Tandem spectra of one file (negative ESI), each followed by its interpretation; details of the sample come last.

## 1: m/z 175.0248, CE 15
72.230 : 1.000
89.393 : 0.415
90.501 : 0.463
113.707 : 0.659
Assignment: Best ion formula, uncertain: C6H7O6-. Possibly formed in the source. Much of the strong signal is not assigned to this ion. Retention 7.2 min.

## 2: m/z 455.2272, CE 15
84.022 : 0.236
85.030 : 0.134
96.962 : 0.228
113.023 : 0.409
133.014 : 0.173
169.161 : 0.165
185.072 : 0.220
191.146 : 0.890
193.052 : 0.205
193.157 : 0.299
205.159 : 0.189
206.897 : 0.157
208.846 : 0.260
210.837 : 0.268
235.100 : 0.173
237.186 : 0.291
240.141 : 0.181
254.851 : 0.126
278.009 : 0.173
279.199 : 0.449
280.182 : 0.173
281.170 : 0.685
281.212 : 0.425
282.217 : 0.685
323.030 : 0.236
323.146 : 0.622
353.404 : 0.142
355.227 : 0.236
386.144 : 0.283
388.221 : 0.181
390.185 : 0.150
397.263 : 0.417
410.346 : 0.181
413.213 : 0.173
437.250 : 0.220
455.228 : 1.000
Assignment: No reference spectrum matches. No confident formula. Retention 7.2 min.

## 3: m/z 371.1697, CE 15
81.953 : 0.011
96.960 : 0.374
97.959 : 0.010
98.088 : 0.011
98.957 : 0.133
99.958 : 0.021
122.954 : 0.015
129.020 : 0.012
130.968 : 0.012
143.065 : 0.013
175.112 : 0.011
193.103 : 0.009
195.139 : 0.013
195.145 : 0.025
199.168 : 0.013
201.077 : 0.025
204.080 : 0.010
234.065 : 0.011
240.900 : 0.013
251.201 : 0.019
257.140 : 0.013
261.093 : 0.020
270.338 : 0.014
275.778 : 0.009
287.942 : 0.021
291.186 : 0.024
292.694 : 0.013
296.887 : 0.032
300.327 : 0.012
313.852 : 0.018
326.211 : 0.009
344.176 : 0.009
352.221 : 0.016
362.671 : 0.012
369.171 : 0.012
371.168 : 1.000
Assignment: Tentatively epiandrosterone sulfate, CC12CCC3C(CCC4CC(OS(=O)(=O)O)CCC43C)C1CCC2=O (C19H30O5S, [M-H]-). The selected precursor is its M+2 isotope peak. Retention 7.2 min.

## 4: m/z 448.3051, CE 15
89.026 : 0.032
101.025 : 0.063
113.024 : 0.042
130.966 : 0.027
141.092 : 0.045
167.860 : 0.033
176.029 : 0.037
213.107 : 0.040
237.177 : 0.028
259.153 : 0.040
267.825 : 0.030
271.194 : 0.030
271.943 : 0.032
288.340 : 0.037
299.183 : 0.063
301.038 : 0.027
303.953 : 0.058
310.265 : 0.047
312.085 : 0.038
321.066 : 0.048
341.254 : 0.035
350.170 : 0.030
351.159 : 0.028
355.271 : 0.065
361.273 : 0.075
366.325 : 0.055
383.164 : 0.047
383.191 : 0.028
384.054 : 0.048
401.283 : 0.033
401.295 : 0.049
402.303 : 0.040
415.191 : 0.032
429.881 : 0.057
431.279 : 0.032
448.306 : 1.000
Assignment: Best ion formula, uncertain: C26H42NO5-. A better scan would help confirm this. Retention 7.3 min.

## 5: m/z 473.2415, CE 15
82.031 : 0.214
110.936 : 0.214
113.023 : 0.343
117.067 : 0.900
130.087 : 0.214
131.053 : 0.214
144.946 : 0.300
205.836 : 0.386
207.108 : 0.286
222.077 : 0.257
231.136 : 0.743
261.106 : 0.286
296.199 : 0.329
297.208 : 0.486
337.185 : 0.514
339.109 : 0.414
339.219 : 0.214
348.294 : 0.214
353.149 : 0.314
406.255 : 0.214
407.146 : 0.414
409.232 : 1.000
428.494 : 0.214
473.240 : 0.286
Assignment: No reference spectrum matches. No confident formula. Neutral losses: C6H8O6 to 297.208. Retention 7.3 min.

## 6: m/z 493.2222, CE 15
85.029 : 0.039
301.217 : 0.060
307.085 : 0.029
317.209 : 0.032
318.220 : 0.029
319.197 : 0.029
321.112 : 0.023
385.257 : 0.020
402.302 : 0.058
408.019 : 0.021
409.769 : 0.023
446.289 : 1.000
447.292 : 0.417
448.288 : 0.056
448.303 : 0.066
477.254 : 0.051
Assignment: Ion formula C24H38NaO7S-; adduct and structure open. This ion alone may not settle the call. Much of the strong signal is not assigned to this ion. Retention 7.3 min.

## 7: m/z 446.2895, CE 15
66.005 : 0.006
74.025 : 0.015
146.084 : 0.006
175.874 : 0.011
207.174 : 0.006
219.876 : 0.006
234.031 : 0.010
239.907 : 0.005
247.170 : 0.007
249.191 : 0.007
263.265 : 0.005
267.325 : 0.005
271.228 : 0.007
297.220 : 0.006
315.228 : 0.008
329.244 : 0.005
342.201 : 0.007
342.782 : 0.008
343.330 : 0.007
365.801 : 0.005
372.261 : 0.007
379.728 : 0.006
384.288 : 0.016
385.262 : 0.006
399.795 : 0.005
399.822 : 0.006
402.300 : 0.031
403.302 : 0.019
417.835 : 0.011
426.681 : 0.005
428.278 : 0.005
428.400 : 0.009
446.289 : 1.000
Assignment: Best ion formula, uncertain: C26H40NO5-. Retention 7.3 min.

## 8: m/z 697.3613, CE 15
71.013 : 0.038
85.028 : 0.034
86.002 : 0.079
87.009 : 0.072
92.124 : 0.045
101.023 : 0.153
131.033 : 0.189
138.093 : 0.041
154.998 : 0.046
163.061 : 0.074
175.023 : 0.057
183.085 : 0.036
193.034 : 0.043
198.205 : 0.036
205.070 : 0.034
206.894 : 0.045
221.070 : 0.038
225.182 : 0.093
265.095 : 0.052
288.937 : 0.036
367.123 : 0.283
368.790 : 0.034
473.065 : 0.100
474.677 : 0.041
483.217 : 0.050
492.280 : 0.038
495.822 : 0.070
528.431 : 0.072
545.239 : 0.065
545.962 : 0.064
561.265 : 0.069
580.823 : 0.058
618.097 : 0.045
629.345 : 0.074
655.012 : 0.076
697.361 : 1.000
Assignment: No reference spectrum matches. No confident formula. Retention 7.3 min.

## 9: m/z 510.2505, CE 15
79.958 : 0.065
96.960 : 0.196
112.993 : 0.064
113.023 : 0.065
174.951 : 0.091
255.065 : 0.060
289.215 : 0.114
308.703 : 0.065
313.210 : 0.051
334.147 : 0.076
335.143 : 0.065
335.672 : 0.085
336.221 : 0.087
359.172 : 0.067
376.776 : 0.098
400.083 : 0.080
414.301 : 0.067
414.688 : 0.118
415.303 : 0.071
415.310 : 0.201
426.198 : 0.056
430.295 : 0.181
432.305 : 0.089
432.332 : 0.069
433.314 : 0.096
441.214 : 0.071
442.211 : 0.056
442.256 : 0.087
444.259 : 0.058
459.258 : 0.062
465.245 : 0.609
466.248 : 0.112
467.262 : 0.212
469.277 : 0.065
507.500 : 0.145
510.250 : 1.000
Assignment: Best ion formula, uncertain: C26H40NO7S-. A better scan would help confirm this. Retention 7.4 min.

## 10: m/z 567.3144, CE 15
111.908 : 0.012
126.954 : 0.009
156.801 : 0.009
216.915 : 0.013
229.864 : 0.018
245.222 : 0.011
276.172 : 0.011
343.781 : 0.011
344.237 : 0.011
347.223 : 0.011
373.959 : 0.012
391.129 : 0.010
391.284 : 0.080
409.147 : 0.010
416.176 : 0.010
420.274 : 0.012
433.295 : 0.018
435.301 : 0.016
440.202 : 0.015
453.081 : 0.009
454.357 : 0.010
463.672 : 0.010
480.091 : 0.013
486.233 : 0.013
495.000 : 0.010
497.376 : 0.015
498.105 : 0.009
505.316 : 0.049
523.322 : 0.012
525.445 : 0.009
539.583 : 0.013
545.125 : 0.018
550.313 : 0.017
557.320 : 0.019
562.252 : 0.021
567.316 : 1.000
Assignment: Best ion formula, uncertain: C30H47O10-. A better scan would help confirm this. Retention 7.4 min.

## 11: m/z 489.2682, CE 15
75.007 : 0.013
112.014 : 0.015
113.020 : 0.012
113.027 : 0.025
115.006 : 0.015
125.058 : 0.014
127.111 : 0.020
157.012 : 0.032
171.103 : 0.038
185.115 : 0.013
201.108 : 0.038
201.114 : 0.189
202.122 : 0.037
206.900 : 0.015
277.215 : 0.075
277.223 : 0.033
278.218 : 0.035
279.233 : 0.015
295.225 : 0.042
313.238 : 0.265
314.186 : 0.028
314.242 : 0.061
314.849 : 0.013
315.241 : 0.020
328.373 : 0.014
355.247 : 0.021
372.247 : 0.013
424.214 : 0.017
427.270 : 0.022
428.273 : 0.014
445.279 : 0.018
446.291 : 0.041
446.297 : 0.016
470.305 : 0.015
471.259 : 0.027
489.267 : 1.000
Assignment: Ion C24H41O10-, likely [M-H]- of C24H42O10; structure open. Class: Fatty Acyls. A better scan would help confirm this. Retention 7.4 min.
Peak formulas, by exact mass: 171.103 C9H15O3- | 201.114 C10H17O4- | 277.215 C18H29O2- | 279.233 C18H31O2- | 313.238 C18H33O4- | 355.247 C20H35O5- | 427.270 C23H39O7- (loss of CH2O3) | 445.279 C23H41O8- (loss of CO2) | 471.259 C24H39O9- (loss of H2O) | 489.267 C24H41O10- (precursor)
Ranked candidates for C24H42O10 [M-H]-: 9-Hydroxy-10-O-glucuronoside-12Z-octadecenoate, CCCCCC=CCC(OC1OC(C(=O)O)C(O)C(O)C1O)C(O)CCCCCCCC(=O)O, p=7% | 10-Hydroxy-octadec-12Z-enoate-9-glucuronide, CCCCCC=CCC(O)C(CCCCCCCC(=O)O)OC1OC(C(=O)O)C(O)C(O)C1O, p=7% | 12-Hydroxy-13-O-glucuronoside-octadec-9Z-enoate, CCCCCC(O)C(CC=CCCCCCCCC(=O)O)OC1OC(C(=O)O)C(O)C(O)C1O, p=4% | something else, p=82%

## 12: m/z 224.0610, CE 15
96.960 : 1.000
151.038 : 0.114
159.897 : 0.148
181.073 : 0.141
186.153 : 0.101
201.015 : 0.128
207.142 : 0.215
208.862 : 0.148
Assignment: Reads as multiply charged ion. This ion alone may not settle the call. Retention 7.4 min.

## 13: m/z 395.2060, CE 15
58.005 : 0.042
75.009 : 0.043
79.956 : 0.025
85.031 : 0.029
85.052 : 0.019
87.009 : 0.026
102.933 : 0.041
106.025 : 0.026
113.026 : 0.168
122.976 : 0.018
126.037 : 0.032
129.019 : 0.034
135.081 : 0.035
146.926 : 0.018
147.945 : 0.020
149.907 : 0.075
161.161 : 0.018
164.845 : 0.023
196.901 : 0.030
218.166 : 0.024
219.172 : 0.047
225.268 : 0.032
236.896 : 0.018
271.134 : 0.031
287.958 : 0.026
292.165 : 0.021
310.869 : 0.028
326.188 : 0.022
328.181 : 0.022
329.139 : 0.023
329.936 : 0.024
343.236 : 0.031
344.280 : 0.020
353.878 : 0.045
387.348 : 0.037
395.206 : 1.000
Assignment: Best ion formula, uncertain: C21H31O7-. A better scan would help confirm this. Retention 7.5 min.

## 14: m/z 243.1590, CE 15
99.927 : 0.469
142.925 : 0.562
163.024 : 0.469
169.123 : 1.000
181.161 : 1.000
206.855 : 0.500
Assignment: Best ion formula, uncertain: C13H23O4-. Retention 7.5 min.
Peak formulas, by exact mass: 169.123 C10H17O2- (loss of C3H6O2) | 181.161 C12H21O- (loss of CH2O3)

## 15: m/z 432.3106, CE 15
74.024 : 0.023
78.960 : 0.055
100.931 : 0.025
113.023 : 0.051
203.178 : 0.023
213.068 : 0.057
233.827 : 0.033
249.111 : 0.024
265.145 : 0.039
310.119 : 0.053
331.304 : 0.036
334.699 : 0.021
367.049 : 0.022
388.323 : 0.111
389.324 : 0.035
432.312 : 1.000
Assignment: [M-H]- of C26H43NO4; a weak lead is Glycolithocholic acid, CC(CCC(=O)NCC(=O)O)C1CCC2C3CCC4CC(O)CCC4(C)C3CCC12C or something close to it. Retention 7.6 min.

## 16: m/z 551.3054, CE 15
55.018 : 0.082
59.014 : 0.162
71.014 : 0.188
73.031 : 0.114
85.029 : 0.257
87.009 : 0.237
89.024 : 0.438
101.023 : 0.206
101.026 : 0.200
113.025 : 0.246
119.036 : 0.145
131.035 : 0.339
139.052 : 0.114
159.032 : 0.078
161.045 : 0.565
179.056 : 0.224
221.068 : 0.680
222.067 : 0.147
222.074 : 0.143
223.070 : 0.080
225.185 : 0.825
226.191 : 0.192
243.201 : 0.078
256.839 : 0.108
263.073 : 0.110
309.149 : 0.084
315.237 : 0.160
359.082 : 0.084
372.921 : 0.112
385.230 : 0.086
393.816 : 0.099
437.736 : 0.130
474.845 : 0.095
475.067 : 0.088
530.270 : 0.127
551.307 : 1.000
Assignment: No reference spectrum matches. No confident formula. Retention 7.6 min.

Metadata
Acquired on: Waters SYNAPT G2-S
